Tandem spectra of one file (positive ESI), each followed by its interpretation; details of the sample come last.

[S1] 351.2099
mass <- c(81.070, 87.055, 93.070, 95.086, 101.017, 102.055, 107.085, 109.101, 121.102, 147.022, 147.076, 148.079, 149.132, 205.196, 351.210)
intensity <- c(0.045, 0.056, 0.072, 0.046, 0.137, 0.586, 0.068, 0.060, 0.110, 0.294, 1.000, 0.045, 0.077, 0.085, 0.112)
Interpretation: Low-mass fragments fit 109.101 C8H13+, 107.085 C8H11+, 102.055 C4H8NO2+, 93.070 C7H9+, 87.055 C3H7N2O+. No formula scored well. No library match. Eluted at 7.9 min.

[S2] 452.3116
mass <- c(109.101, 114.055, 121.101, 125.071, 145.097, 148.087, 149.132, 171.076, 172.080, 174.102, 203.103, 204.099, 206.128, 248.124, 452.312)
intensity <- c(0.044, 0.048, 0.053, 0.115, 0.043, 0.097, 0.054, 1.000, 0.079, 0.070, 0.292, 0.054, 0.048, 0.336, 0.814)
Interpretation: Ranked ion formulas (unconfirmed): C24H42N3O5+ 0.32. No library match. Eluted at 7.9 min.

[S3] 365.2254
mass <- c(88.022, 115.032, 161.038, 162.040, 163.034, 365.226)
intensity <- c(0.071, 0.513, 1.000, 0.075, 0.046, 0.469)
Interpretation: Ranked ion formulas (unconfirmed): C20H33N2O2S+ 0.19. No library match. Eluted at 8.0 min.

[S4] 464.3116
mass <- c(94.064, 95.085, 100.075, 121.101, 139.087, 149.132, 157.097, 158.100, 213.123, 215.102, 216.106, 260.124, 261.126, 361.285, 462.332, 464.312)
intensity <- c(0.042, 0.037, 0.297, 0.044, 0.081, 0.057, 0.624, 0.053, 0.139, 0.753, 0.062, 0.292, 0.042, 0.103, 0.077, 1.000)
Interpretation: Ranked ion formulas (unconfirmed): C25H42N3O5+ 0.16. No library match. Eluted at 8.1 min.

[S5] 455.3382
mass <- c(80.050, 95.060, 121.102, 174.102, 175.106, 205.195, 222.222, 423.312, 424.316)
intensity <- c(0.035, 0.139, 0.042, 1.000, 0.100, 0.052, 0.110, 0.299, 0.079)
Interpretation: Precursor loses CH4O to 423.312. Low-mass fragments fit 95.060 C5H7N2+. Ranked ion formulas (unconfirmed): C27H43N4O2+ 0.08. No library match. Eluted at 8.3 min.

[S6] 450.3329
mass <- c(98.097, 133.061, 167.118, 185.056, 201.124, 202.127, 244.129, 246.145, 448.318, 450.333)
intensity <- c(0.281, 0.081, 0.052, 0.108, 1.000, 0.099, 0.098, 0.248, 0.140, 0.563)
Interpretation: Low-mass fragments fit 98.097 C6H12N+. Ranked ion formulas (unconfirmed): C25H44N3O4+ 0.24. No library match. Eluted at 8.4 min.

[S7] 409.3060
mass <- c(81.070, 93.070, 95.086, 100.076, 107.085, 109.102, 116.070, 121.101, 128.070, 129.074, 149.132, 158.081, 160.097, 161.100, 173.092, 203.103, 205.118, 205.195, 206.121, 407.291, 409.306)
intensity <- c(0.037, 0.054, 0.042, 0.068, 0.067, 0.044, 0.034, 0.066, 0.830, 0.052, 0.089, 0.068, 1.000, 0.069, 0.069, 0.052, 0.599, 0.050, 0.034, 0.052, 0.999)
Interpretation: Low-mass fragments fit 107.085 C8H11+, 93.070 C7H9+. Ranked ion formulas (unconfirmed): C23H41N2O4+ 0.45. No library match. Eluted at 8.5 min.

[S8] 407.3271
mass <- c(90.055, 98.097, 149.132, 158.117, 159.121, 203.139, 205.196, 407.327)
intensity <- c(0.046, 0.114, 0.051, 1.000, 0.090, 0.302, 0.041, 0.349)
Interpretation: Tentative composition C29H43O+. This scan alone may not settle the call. Much of the strong signal is not assigned to this ion. Eluted at 9.1 min.

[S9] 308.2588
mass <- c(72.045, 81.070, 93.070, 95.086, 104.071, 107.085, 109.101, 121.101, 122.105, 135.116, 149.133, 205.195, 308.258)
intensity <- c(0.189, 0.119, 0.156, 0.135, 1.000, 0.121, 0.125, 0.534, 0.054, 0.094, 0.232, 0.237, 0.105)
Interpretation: Likely formula C19H33NO2 ([M+H]+, ion C19H34NO2+). Class: Prenol lipids. Confidence 0.73. Eluted at 9.2 min.
Annotated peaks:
- 72.045: C3H6NO+
- 81.070: C6H9+
- 93.070: C7H9+
- 95.086: C7H11+
- 104.071: C4H10NO2+
- 107.085: C8H11+
- 109.101: C8H13+
- 135.116: C10H15+
- 205.195: C15H25+
- 308.258: C19H34NO2+ precursor
Possible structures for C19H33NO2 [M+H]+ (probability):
- CC(C)=CCCC(C)=CCCC(C)=CCOC(=O)CCCN (in silico), p=6%
- CC(C)=CCCC(C)=CCCC(C)=CCOC(=O)NC(C)C, p=4%
- CC(C)=CCCC(C)=CCCC(C)=CCNCCCC(=O)O (in silico), p=3%
- not listed, p=87%

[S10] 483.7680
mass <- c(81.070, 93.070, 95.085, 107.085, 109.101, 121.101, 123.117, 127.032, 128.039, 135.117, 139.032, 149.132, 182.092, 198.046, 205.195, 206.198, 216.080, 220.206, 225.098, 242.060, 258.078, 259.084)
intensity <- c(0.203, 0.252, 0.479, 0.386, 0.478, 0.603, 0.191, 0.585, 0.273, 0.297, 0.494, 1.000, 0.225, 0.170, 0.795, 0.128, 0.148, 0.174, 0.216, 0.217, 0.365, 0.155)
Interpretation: Low-mass fragments fit 135.117 C10H15+, 123.117 C9H15+, 109.101 C8H13+, 107.085 C8H11+, 95.085 C7H11+, 93.070 C7H9+, 81.070 C6H9+. No formula scored well. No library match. Eluted at 12.1 min.

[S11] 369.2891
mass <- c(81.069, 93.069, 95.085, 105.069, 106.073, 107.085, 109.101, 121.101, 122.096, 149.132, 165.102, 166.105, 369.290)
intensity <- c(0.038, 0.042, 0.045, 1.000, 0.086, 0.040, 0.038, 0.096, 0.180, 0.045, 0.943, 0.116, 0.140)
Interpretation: Likely formula C24H36N2O ([M+H]+, ion C24H37N2O+). Class: Prenol lipids. Confidence 0.84. Eluted at 13.3 min.
Annotated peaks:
- 93.069: C7H9+
- 95.085: C7H11+
- 105.069: C8H9+
- 122.096: C8H12N+
- 165.102: C9H13N2O+
- 369.290: C24H37N2O+ precursor
Possible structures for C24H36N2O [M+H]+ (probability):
- CC(C)C1CC2C3(C)CC1CC(C3)C2(C)NC(=O)NCCc1ccccc1, p=18%
- CC(C)C1=CC2(CCC(C)(NC(=O)NCCc3ccccc3)C2)C(C)CC1, p=10%
- CC(C)=CCCC(C)=CCCC(C)=CCNC(=O)NCCc1ccccc1 (in silico), p=5%
- not listed, p=67%

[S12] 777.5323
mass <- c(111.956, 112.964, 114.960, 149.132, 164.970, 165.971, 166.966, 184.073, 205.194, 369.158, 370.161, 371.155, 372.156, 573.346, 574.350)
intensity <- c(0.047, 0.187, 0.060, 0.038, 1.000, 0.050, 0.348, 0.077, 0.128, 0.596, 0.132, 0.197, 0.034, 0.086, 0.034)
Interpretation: Tentative composition C43H79NaO8P+. This ion alone may not settle the call. Confidence 0.56. Eluted at 13.6 min.
Annotated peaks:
- 164.970: C5H3NaO3P+
- 205.194: C15H25+

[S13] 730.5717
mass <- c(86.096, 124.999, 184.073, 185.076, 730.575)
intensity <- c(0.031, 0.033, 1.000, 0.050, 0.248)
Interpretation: Tentative composition C41H81NO7P+. Eluted at 15.8 min.
Annotated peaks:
- 184.073: C5H15NO4P+
- 730.575: C41H81NO7P+ precursor

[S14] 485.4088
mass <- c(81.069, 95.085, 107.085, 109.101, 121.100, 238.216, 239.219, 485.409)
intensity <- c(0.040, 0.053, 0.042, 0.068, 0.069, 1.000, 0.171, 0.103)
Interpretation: Tentative composition C31H53N2O2+. Class: Prenol lipids. Confidence 0.65. Eluted at 16.1 min.
Annotated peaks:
- 95.085: C7H11+
- 107.085: C8H11+
- 109.101: C8H13+
- 238.216: C15H28NO+
- 485.409: C31H53N2O2+ precursor

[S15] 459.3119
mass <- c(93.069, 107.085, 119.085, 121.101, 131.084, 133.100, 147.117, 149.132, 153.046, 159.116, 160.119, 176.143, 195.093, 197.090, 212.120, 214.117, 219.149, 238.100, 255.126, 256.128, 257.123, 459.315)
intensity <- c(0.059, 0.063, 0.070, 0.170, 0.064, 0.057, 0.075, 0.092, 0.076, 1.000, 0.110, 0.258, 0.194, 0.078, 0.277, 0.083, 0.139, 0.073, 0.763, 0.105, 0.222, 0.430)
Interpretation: Low-mass fragments fit 147.117 C11H15+, 119.085 C9H11+, 107.085 C8H11+. No formula scored well. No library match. Eluted at 16.5 min.

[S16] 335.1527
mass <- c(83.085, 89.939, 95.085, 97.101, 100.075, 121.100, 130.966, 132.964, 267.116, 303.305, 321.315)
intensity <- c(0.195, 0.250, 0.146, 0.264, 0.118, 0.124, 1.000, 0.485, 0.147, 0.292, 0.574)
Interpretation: Low-mass fragments fit 97.101 C7H13+, 83.085 C6H11+. No formula scored well. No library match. Eluted at 16.8 min.

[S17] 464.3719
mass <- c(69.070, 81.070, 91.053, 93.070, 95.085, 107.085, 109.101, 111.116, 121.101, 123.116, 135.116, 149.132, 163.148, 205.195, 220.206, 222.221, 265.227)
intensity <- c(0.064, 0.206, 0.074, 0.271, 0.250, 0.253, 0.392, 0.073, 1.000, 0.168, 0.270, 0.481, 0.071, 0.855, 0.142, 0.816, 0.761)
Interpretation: Tentative composition C28H50NO4+. Confidence 0.65. Eluted at 17.6 min.
Annotated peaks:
- 69.070: C5H9+
- 81.070: C6H9+
- 91.053: C7H7+
- 93.070: C7H9+
- 95.085: C7H11+
- 107.085: C8H11+
- 109.101: C8H13+
- 111.116: C8H15+
- 123.116: C9H15+
- 135.116: C10H15+
- 163.148: C12H19+
- 205.195: C15H25+
- 220.206: C15H26N+
- 222.221: C15H28N+

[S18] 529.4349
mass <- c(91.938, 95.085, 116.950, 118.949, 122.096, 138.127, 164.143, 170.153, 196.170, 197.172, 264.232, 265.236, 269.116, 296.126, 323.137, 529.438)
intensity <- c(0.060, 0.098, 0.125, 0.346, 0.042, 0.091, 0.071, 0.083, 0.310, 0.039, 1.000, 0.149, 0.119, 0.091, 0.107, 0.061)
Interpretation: Low-mass fragments fit 164.143 C11H18N+, 138.127 C9H16N+, 95.085 C7H11+. No formula scored well. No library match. Eluted at 17.9 min.

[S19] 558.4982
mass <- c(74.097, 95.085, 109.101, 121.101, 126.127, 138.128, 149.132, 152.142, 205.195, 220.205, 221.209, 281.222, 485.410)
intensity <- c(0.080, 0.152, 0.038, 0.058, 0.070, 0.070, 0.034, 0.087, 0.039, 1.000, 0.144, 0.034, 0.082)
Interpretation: Low-mass fragments fit 138.128 C9H16N+, 126.127 C8H16N+, 95.085 C7H11+, 74.097 C4H12N+. Ranked ion formulas (unconfirmed): C35H64N3O2+ 0.16; C40H64N+ 0.14. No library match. Eluted at 18.0 min.

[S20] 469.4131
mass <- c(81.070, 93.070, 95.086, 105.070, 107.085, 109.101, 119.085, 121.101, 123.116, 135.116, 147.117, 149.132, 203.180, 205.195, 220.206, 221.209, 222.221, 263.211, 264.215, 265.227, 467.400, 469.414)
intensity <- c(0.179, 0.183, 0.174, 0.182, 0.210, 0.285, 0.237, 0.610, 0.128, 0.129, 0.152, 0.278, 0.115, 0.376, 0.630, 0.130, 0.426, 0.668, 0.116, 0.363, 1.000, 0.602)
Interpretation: Likely formula C31H52N2O ([M+H]+, ion C31H53N2O+). Class: Prenol lipids. Confidence 0.93. Eluted at 18.2 min.
Annotated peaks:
- 81.070: C6H9+
- 93.070: C7H9+
- 95.086: C7H11+
- 105.070: C8H9+
- 107.085: C8H11+
- 109.101: C8H13+
- 119.085: C9H11+
- 123.116: C9H15+
- 135.116: C10H15+
- 147.117: C11H15+
- 203.180: C15H23+
- 205.195: C15H25+
- 220.206: C15H26N+
- 222.221: C15H28N+
- 263.211: C16H27N2O+
- 265.227: C16H29N2O+
- 469.414: C31H53N2O+ precursor
Possible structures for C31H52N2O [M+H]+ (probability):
- CC(C)=CCCC(C)(NC(=O)NC(C)(CCC=C(C)C)C1CC=C(C)CC1)C1CC=C(C)CC1, p=12%
- C=C1CCCC2(C)CCC(C(C)C)C(NC(=O)NC3C(C(C)C)CCC4(C)CCCC(=C)C34)C12, p=4%
- CC1=CCC(C(C)(C)NC(=O)NC(C)(C)C2CC=C(C)CCC=C(C)CC2)CCC(C)=CCC1, p=4%
- not listed, p=80%

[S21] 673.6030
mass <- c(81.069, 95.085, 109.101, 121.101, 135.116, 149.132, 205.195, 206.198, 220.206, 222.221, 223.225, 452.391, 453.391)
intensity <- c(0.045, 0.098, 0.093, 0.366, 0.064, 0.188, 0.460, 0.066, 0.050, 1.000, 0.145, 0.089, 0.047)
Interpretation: Low-mass fragments fit 135.116 C10H15+, 95.085 C7H11+. Ranked ion formulas (unconfirmed): C46H77N2O+ 0.11. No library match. Eluted at 18.3 min.

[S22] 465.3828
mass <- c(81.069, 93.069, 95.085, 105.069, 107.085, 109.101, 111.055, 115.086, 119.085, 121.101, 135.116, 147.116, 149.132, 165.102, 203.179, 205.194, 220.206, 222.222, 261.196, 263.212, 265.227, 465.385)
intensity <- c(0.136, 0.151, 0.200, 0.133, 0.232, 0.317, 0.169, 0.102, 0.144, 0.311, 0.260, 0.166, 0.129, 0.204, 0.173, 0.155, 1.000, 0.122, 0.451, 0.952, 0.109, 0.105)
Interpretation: Low-mass fragments fit 135.116 C10H15+, 119.085 C9H11+, 115.086 C5H11N2O+, 111.055 C5H7N2O+, 109.101 C8H13+, 107.085 C8H11+, 95.085 C7H11+. Ranked ion formulas (unconfirmed): C31H49N2O+ 0.46. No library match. Eluted at 18.4 min.

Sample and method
Organism: Dictyonella (sponge)
Extract: dichloromethane-methanol (1:1)
Method: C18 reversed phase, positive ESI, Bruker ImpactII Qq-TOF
Material: frozen sponge tissue
Setting: Solomon Islands
Study: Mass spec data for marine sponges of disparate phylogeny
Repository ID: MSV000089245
